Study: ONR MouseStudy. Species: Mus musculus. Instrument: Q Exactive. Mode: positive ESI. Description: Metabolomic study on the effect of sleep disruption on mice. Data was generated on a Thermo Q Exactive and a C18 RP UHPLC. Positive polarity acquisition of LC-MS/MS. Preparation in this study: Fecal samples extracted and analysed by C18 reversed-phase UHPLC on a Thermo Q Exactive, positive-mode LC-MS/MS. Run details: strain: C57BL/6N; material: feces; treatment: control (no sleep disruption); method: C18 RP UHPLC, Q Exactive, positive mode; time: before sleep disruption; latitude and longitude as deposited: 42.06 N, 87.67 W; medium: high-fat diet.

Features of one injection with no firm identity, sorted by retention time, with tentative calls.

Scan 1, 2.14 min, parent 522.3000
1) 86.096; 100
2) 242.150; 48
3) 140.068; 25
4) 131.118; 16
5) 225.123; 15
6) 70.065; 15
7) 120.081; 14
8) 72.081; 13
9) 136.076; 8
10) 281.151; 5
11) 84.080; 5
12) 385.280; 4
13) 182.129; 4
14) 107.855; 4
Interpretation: Low-mass fragments fit 120.081 C8H10N+, 86.096 C5H12N+, 72.081 C4H10N+, 70.065 C4H8N+.

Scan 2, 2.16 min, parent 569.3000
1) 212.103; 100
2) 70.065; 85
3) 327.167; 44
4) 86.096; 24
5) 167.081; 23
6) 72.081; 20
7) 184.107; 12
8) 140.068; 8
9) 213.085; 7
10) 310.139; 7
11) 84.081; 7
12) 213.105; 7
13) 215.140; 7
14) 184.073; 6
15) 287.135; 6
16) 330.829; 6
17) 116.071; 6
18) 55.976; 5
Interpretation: Low-mass fragments fit 116.071 C5H10NO2+, 86.096 C5H12N+, 84.081 C5H10N+, 72.081 C4H10N+, 70.065 C4H8N+.

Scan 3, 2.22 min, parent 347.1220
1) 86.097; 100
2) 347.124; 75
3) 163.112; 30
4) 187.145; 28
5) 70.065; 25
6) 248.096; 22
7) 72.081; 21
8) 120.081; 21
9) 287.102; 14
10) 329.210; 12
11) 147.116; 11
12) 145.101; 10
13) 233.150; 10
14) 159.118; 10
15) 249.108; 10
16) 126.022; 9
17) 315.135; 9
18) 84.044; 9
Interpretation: Precursor loses C2H4O2 to 287.102. Low-mass fragments fit 145.101 C11H13+, 120.081 C8H10N+, 86.097 C5H12N+, 84.044 C4H6NO+, 72.081 C4H10N+, 70.065 C4H8N+. Ranked ion formulas (unconfirmed): C17H19N2O6+ (score 0.11, explains 84%).

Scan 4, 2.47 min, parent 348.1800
1) 223.169; 100 C14H23O2+
2) 149.060; 62 C9H9O2+
3) 348.184; 47 C19H26NO5+ precursor
4) 205.159; 44 C14H21O+
5) 71.049; 26 C4H7O+
6) 195.101; 26 C11H15O3+
7) 107.085; 25 C8H11+
8) 137.096; 24 C9H13O+
9) 126.022; 23
10) 86.096; 21 C5H12N+
11) 109.101; 21 C8H13+
12) 224.172; 19
13) 125.096; 19 C8H13O+
14) 187.148; 17 C14H19+
15) 133.101; 16 C10H13+
16) 329.211; 16
17) 145.101; 15 C11H13+
18) 121.101; 14 C9H13+
Interpretation: Ion formula probably C19H26NO5+. The call may need more than this one scan.

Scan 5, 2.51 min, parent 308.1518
1) 164.071; 100 C9H10NO2+
2) 138.091; 37 C8H12NO+
3) 182.081; 23
4) 126.022; 17 C2H8NO3S+
5) 152.071; 15 C8H10NO2+
6) 136.076; 13 C8H10NO+
7) 165.074; 13
8) 86.097; 8 C5H12N+
9) 308.151; 7 C13H26NO5S+ precursor
10) 165.128; 6 C11H17O+
11) 147.117; 6 C11H15+
12) 170.081; 5 C8H12NO3+
13) 123.117; 5 C9H15+
14) 126.091; 5 C7H12NO+
Interpretation: Ion C13H26NO5S+, likely [M+H]+ of C13H25NO5S; structure open.

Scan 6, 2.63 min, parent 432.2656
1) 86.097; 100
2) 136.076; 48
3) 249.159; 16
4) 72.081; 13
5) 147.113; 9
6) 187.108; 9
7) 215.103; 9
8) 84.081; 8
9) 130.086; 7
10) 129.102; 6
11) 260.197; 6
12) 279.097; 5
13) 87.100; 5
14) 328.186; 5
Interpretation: Low-mass fragments fit 147.113 C6H15N2O2+, 86.097 C5H12N+, 84.081 C5H10N+, 72.081 C4H10N+.

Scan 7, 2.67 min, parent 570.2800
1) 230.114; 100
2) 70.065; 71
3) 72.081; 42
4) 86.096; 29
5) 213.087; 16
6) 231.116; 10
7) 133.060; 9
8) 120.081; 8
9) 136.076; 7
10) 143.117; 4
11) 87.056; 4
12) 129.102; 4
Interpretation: Low-mass fragments fit 120.081 C8H10N+, 86.096 C5H12N+, 72.081 C4H10N+, 70.065 C4H8N+.

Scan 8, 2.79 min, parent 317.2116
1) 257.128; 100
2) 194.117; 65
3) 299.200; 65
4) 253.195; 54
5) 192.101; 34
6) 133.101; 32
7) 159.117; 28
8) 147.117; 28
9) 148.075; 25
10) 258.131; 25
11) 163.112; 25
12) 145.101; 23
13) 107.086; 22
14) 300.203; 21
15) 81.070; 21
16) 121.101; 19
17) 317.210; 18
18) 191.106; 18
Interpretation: Precursor loses CH2O2 + H2O to 253.195. Low-mass fragments fit 159.117 C12H15+, 147.117 C11H15+, 145.101 C11H13+, 133.101 C10H13+, 121.101 C9H13+, 107.086 C8H11+, 81.070 C6H9+.

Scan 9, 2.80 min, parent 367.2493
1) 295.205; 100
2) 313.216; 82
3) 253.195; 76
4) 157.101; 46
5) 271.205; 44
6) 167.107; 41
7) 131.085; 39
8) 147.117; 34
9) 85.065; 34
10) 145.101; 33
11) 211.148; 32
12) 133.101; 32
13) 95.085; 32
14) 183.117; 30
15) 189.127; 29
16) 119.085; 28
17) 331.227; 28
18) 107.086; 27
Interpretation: Low-mass fragments fit 157.101 C12H13+, 147.117 C11H15+, 145.101 C11H13+, 133.101 C10H13+, 131.085 C10H11+, 119.085 C9H11+, 107.086 C8H11+, 95.085 C7H11+.

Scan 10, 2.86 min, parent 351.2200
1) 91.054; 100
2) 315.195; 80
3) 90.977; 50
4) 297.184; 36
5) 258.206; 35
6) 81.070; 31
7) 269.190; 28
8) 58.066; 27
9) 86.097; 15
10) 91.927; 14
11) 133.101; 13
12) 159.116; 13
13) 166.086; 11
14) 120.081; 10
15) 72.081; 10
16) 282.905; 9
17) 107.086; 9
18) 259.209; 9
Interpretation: Low-mass fragments fit 159.116 C12H15+, 133.101 C10H13+, 120.081 C8H10N+, 107.086 C8H11+, 91.054 C7H7+, 86.097 C5H12N+, 81.070 C6H9+, 72.081 C4H10N+, 58.066 C3H8N+.

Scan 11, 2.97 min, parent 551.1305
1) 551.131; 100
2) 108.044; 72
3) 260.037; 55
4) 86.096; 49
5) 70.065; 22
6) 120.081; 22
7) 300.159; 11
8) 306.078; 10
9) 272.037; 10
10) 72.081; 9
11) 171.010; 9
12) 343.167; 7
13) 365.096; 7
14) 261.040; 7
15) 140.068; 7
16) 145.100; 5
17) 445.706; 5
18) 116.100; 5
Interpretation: Low-mass fragments fit 120.081 C8H10N+, 86.096 C5H12N+, 72.081 C4H10N+, 70.065 C4H8N+.

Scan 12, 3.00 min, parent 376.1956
1) 189.091; 100 C12H13O2+
2) 207.101; 95
3) 225.112; 78 C12H17O4+
4) 161.096; 75 C11H13O+
5) 323.148; 55 C17H23O6+
6) 147.081; 44 C10H11O+
7) 179.107; 44 C11H15O2+
8) 165.091; 24 C10H13O2+
9) 305.138; 23 C17H21O5+
10) 341.159; 21 C17H25O7+
11) 119.085; 20 C9H11+
12) 287.127; 17 C17H19O4+
13) 59.061; 17
14) 208.104; 14
15) 190.094; 14
16) 181.086; 14 C10H13O3+
17) 279.122; 14 C15H19O5+
18) 121.101; 13 C9H13+
Interpretation: Ion formula probably C17H30NO8+.

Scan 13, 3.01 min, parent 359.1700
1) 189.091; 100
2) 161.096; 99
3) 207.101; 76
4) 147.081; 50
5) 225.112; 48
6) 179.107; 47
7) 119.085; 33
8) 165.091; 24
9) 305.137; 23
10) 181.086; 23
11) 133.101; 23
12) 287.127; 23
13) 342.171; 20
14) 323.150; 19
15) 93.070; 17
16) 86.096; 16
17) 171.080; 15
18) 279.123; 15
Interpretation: Precursor loses 2 H2O to 323.150, 3 H2O to 305.137, C6H12O6 to 179.107. Low-mass fragments fit 133.101 C10H13+, 119.085 C9H11+, 93.070 C7H9+, 86.096 C5H12N+.

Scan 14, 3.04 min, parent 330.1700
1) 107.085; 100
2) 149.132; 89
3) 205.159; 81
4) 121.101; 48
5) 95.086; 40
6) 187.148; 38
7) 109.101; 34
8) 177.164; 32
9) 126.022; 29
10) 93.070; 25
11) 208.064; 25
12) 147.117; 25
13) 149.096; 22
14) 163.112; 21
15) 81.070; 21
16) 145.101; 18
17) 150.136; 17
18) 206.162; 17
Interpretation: Low-mass fragments fit 149.132 C11H17+, 147.117 C11H15+, 145.101 C11H13+, 121.101 C9H13+, 109.101 C8H13+, 107.085 C8H11+, 95.086 C7H11+, 93.070 C7H9+, 81.070 C6H9+.

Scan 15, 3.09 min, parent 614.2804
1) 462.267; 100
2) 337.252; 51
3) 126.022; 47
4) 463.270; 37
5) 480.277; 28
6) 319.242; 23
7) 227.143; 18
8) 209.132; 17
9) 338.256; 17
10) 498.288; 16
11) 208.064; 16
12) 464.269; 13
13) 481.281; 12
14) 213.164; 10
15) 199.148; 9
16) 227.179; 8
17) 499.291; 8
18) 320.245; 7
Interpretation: [M+NH4]+ of C26H45NO10S2; a weak lead is 3-Sulfocholyltaurine, CC(CCC(=O)NCCS(=O)(=O)O)C1CCC2C3C(O)CC4CC(OS(=O)(=O)O)CCC4(C)C3CC(O)C12C or something close to it. Likely class: Steroids and steroid derivatives. The selected precursor is its M+1 isotope peak.
